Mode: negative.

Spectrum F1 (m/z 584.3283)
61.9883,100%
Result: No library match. Tentative formulas, best first: C26H50NO13- (score 0.83, explains 93%). CE 27.5.

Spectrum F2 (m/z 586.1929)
52.8970,9%
61.9882,56%
70.0235,11%
124.0162,9%
125.0245,41% C6H5O3-
152.0114,24% C7H4O4-•
178.9988,36%
204.2439,12%
523.1966,100%
Result: Ion formula probably C29H32NO12-. CE 27.5.

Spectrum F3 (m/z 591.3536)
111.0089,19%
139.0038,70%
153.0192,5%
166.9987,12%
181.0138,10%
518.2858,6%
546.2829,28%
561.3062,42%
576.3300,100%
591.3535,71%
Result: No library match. Tentative formulas, best first: C33H51O9- (score 0.87, explains 85%). The first would be C33H52O9 as [M-H]-. If C33H51O9-: fragment formulas: 561.3062 C31H45O9-, 181.0138 C8H5O5-, 153.0192 C7H5O4-, 111.0089 C5H3O3-. CE 27.5.

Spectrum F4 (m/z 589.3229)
59.0138,25% C2H3O2-
61.9882,8%
71.0138,7% C3H3O2-
101.0244,9% C4H5O3-
195.1387,7% C12H19O2-
253.0932,33% C9H17O8-
293.2121,100% C18H29O3-
341.2697,8% C20H37O4-
503.3223,10% C26H47O9-
545.3341,36% C28H49O10-
Result: Tentatively the lipid MGMG 19:3;O (C28H48O10, [M+HCOO]-). CE 27.5.

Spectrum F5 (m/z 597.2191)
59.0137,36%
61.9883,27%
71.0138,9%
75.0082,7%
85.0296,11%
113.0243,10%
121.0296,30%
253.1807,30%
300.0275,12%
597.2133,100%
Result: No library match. Formula: undetermined. Small ions: 113.0243 C5H5O3-, 85.0296 C4H5O2-, 71.0138 C3H3O2-, 59.0137 C2H3O2-. Often a marker: 113.0243 (hexuronic acid or hexose fragment); isomers are possible. CE 27.5.

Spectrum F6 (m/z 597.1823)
108.0217,46% C6H4O2-•
152.0114,90% C7H4O4-•
167.0349,31% C8H7O4-
197.0455,19% C9H9O5-
209.0452,31% C10H9O5-
315.0872,20% C17H15O6-
357.0977,100% C19H17O7-
387.1082,74% C20H19O8-
417.1185,24% C21H21O9-
477.1401,19% C23H25O11-
Result: Tentatively Phloretin + C-Hex, C-Hex, O=C(CCc1ccc(O)cc1)c1c(O)c(C2OC(CO)C(O)C(O)C2O)c(O)c(C2OC(CO)C(O)C(O)C2O)c1O (C27H34O15, [M-H]-). CE 27.5.
Chance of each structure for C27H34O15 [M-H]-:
- Phloretin + C-Hex, C-Hex, O=C(CCc1ccc(O)cc1)c1c(O)c(C2OC(CO)C(O)C(O)C2O)c(O)c(C2OC(CO)C(O)C(O)C2O)c1O 0.51
- none of these 0.49

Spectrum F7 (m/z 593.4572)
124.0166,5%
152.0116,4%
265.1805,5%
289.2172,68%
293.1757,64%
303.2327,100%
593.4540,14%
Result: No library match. Tentative formulas, best first: C39H61O4- (score 0.90, explains 83%). The first would be C39H62O4 as [M-H]-. If C39H61O4-: peaks explained: 303.2327 C20H31O2-, 293.1757 C17H25O4-, 289.2172 C19H29O2-, 265.1805 C16H25O3-. CE 27.5.

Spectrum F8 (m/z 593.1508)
209.1181,5% C12H17O3-
227.0349,31% C13H7O4-
229.0503,11% C13H9O4-
255.0296,57%
256.0368,5%
257.0457,7% C14H9O5-
284.0325,67% C15H8O6-•
285.0402,93% C15H9O6-
371.1703,10%
593.1508,100% C27H29O15- precursor
Result: [M-H]- of C27H30O15; a weak lead is kaempferol-3-O-rutinoside, CC1OC(OCC2OC(Oc3c(-c4ccc(O)cc4)oc4cc(O)cc(O)c4c3=O)C(O)C(O)C2O)C(O)C(O)C1O or something close to it. Likely class: Flavonoids. CE 27.5.
Chance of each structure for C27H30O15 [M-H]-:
- kaempferol-3-O-rutinoside, CC1OC(OCC2OC(Oc3c(-c4ccc(O)cc4)oc4cc(O)cc(O)c4c3=O)C(O)C(O)C2O)C(O)C(O)C1O 0.67
- Kaempferol-3-O-glucoside-3''-rhamnoside, CC1OC(OC2C(O)C(CO)OC(Oc3c(-c4ccc(O)cc4)oc4cc(O)cc(O)c4c3=O)C2O)C(O)C(O)C1O 0.03
- Kaempferol-7-O-neohesperidoside, CC1OC(OC2C(Oc3c(-c4ccc(O)cc4)oc4cc(O)cc(O)c4c3=O)OC(CO)C(O)C2O)C(O)C(O)C1O 0.03
- none of these 0.27

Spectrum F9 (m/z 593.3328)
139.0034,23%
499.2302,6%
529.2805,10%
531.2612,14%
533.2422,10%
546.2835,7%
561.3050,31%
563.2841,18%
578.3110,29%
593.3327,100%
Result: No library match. Formula: undetermined. CE 27.5.

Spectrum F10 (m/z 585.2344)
121.0296,11% C7H5O2-
122.0374,15% C7H6O2-•
149.0244,34% C8H5O3-
150.0322,92% C8H6O3-•
165.0556,100% C9H9O3-
195.0662,65% C10H11O4-
197.0453,10% C9H9O5-
359.1495,20% C20H23O6-
371.1501,17% C21H23O6-
537.2127,50% C30H33O9-
Result: [M-H]- of C31H38O11; a weak lead is COc1cc(C(O)C(CO)Oc2c(OC)cc(C3Oc4c(OC)cc(CCCO)cc4C3CO)cc2OC)ccc1O or something close to it. CE 27.5.
Chance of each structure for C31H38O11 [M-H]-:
- COc1cc(C(O)C(CO)Oc2c(OC)cc(C3Oc4c(OC)cc(CCCO)cc4C3CO)cc2OC)ccc1O 0.28
- none of these 0.72

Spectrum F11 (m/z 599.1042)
96.9601,9%
107.0138,11%
121.0295,8% C7H5O2-
125.0244,15% C6H5O3-
151.0037,40%
169.0142,24% C7H5O5-
178.9984,19%
300.0276,8%
301.0351,100% C15H9O7-
599.1039,69% C28H23O15- precursor
Result: Likely 2''-O-Galloylquercitrin, CC1OC(Oc2c(-c3ccc(O)c(O)c3)oc3cc(O)cc(O)c3c2=O)C(OC(=O)c2cc(O)c(O)c(O)c2)C(O)C1O or a close isomer (C28H24O15, [M-H]-). Likely class: Flavonoids. CE 27.5.
Chance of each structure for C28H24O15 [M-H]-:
- 3''-Galloylquercitrin, CC1OC(Oc2c(-c3ccc(O)c(O)c3)oc3cc(O)cc(O)c3c2=O)C(O)C(OC(=O)c2cc(O)c(O)c(O)c2)C1O 0.08
- 2''-O-Galloylquercitrin, CC1OC(Oc2c(-c3ccc(O)c(O)c3)oc3cc(O)cc(O)c3c2=O)C(OC(=O)c2cc(O)c(O)c(O)c2)C(O)C1O 0.06
- none of these 0.86

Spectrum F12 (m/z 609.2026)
193.0505,40% C10H9O4-
194.0583,30% C10H10O4-•
253.0716,19% C12H13O6-
254.0433,18% C11H10O7-•
255.0510,33% C11H11O7-
269.0665,31% C12H13O7-
270.0744,15% C12H14O7-•
417.1034,31% C17H21O12-
447.1506,58% C19H27O12-
609.2024,100% C25H37O17- precursor
Result: Ion formula probably C25H37O17-. CE 27.5.

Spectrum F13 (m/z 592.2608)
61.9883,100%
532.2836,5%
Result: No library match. Tentative formulas, best first: C30H44NO7P2- (score 0.34, explains 100%). CE 27.5.

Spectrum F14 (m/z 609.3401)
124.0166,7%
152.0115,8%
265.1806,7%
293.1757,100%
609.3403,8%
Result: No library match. Tentative formulas, best first: C31H49N2O10- (score 0.09, explains 96%). CE 27.5.

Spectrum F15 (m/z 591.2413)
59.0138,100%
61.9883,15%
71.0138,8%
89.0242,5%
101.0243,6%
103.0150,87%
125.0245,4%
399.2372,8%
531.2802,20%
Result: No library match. Formula: undetermined. Small ions: 101.0243 C4H5O3-, 71.0138 C3H3O2-, 59.0138 C2H3O2-. CE 27.5.

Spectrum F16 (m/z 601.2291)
137.0243,11% C7H5O3-
163.0034,9%
165.0192,8% C8H5O4-
229.0503,7% C13H9O4-
265.1444,37% C15H21O4-
266.1517,13% C15H22O4-•
267.1591,14%
301.0349,12% C15H9O7-
333.0617,12% C16H13O8-
601.2289,100% C31H37O12- precursor
Result: Ion formula probably C31H37O12-. CE 27.5.

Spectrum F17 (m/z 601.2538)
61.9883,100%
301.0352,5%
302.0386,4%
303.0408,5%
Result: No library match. Tentative formulas, best first: C26H41N4O10S- (score 0.10, explains 96%). CE 27.5.

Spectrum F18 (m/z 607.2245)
96.9600,15%
125.0243,34% C6H5O3-
138.0322,14% C7H6O3-•
169.0140,17% C7H5O5-
177.0192,13% C9H5O4-
265.1078,64% C14H17O5-
281.1027,100% C14H17O6-
282.1098,12%
444.1634,20% C20H28O11-•
607.2232,48% C26H39O16- precursor
Result: Ion formula probably C26H39O16-. CE 27.5.

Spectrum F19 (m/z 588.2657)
59.0138,61% C2H3O2-
71.0138,19% C3H3O2-
73.0295,21% C3H5O2-
81.0346,22% C5H5O-
83.0502,65% C5H7O-
96.9602,20%
101.0244,19% C4H5O3-
243.0660,52% C14H11O4-
244.0695,38%
544.2763,100% C26H42NO11-
Result: C27H42NO13-; most likely C27H43NO13 as [M-H]-. No structure assigned. CE 27.5.

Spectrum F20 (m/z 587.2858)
164.0114,10%
192.0064,100%
193.0138,27% C9H5O5-
194.0217,12% C9H6O5-•
207.0297,54% C10H7O5-
234.0166,24% C11H6O6-•
249.0399,24% C12H9O6-
309.0615,22% C14H13O8-
327.0716,20% C14H15O9-
587.2863,20% C32H43O10- precursor
Result: Ion formula probably C32H43O10-. CE 27.5.

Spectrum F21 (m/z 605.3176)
59.0137,15% C2H3O2-
61.9883,100%
71.0138,7% C3H3O2-
111.0816,11% C7H11O-
171.1028,5% C9H15O3-
197.1181,31% C11H17O3-
211.1339,6% C12H19O3-
253.0928,30% C9H17O8-
291.1968,12% C18H27O3-
309.2075,52% C18H29O4-
Result: The ion is C29H49O13-. CE 27.5.

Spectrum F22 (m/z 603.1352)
59.0138,14% C2H3O2-
109.0296,11% C6H5O2-
125.0244,71% C6H5O3-
137.0244,26% C7H5O3-
139.0399,13% C7H7O3-
165.0190,15% C8H5O4-
167.0351,22% C8H7O4-
179.0350,12% C9H7O4-
305.0669,100% C15H13O7-
305.1227,50%
Result: C28H27O15-; most likely C28H28O15 as [M-H]-. No structure assigned. CE 27.5.

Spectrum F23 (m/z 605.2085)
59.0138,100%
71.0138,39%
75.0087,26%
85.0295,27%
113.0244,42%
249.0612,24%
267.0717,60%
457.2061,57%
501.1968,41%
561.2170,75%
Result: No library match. Formula: undetermined. Small ions: 113.0244 C5H5O3-, 85.0295 C4H5O2-, 75.0087 C2H3O3-, 71.0138 C3H3O2-, 59.0138 C2H3O2-. Often a marker: 113.0244 (hexuronic acid or hexose fragment); isomers are possible. CE 27.5.

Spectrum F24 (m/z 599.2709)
59.0137,24% C2H3O2-
71.0137,23% C3H3O2-
85.0295,19% C4H5O2-
113.0247,19% C5H5O3-
249.1492,24% C15H21O3-
265.1431,25%
433.1706,17% C19H29O11-
539.2497,18% C27H39O11-
561.2563,14% C26H41O13-
599.2708,100% C29H43O13- precursor
Result: Ion formula probably C29H43O13-. CE 27.5.

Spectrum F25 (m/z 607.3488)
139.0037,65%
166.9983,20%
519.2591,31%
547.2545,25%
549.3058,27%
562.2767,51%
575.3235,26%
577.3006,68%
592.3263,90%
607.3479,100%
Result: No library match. Tentative formulas, best first: C33H51O10- (score 0.86, explains 72%). The first would be C33H52O10 as [M-H]-. If C33H51O10-: peaks explained: 577.3006 C31H45O10-, 575.3235 C32H47O9-, 549.3058 C30H45O9-, 519.2591 C28H39O9-. Neutral losses: CH4O to 575.3235. CE 27.5.

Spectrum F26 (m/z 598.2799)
61.9883,13%
74.0246,17% C2H4NO2-
99.0565,18% C4H7N2O-
128.0353,43% C5H6NO3-
143.0461,51% C5H7N2O3-
160.0070,15% C5H6NO3S-
254.0784,16% C10H12N3O5-
272.0887,37% C10H14N3O6-
306.0764,100%
598.2798,18% C28H44N3O9S- precursor
Result: Ion formula probably C28H44N3O9S-. Likely class: Carboxylic acids and derivatives. CE 27.5.

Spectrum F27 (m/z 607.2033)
59.0138,84% C2H3O2-
71.0138,33% C3H3O2-
101.0243,24% C4H5O3-
125.0242,24% C6H5O3-
473.1832,30% C25H29O9-
485.1811,45% C26H29O9-
491.1920,39% C25H31O10-
503.1918,51% C26H31O10-
533.2025,100% C27H33O11-
545.2053,45%
Result: C29H35O14-; most likely C29H36O14 as [M-H]-. No structure assigned. CE 27.5.

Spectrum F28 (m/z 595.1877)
153.0193,28% C7H5O4-
177.0556,23% C10H9O3-
194.0583,46% C10H10O4-•
239.0559,17% C11H11O6-
253.0716,76% C12H13O6-
254.0430,33% C11H10O7-•
255.0507,19% C11H11O7-
269.0664,100% C12H13O7-
432.1269,32% C18H24O12-•
595.1853,78% C24H35O17- precursor
Result: Ion formula probably C24H35O17-. CE 27.5.

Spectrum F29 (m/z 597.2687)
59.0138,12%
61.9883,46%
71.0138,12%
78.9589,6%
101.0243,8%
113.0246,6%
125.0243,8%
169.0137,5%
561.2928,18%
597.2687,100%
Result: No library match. Formula: undetermined. Neutral losses: HCl to 561.2928. Small ions: 125.0243 C6H5O3-, 113.0246 C5H5O3-, 101.0243 C4H5O3-, 71.0138 C3H3O2-, 59.0138 C2H3O2-. CE 27.5.

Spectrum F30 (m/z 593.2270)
59.0138,7% C2H3O2-
96.9601,100% HO4S-
125.0245,9% C6H5O3-
177.0191,4% C9H5O4-
223.1335,9% C13H19O3-
261.0436,49% C10H13O6S-
Result: Ion formula probably C26H41O13S-. CE 27.5.

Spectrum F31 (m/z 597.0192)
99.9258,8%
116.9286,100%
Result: Reads as inorganic or metal-containing ion. CE 27.5.

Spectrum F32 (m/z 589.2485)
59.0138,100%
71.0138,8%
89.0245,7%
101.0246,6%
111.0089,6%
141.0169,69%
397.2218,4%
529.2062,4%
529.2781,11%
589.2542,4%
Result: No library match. Formula: undetermined. Small ions: 111.0089 C5H3O3-, 101.0246 C4H5O3-, 89.0245 C3H5O3-, 71.0138 C3H3O2-, 59.0138 C2H3O2-. CE 27.5.

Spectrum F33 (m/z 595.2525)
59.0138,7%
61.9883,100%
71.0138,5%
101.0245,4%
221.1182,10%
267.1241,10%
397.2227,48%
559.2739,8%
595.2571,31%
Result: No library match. Formula: undetermined. Small ions: 59.0138 C2H3O2-. CE 27.5.

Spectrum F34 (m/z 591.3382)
59.0138,100% C2H3O2-
71.0138,15% C3H3O2-
73.0295,6% C3H5O2-
85.0295,8% C4H5O2-
101.0244,10% C4H5O3-
113.0246,8% C5H5O3-
343.2849,8% C20H39O4-
487.3272,62% C26H47O8-
505.3385,26% C26H49O9-
531.2798,10% C26H43O11-
Result: C29H51O12-; most likely C29H52O12 as [M-H]-. No structure assigned. CE 27.5.

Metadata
Study organism: Ardisia japonica
Mass spectrometer: Q Exactive
Dataset: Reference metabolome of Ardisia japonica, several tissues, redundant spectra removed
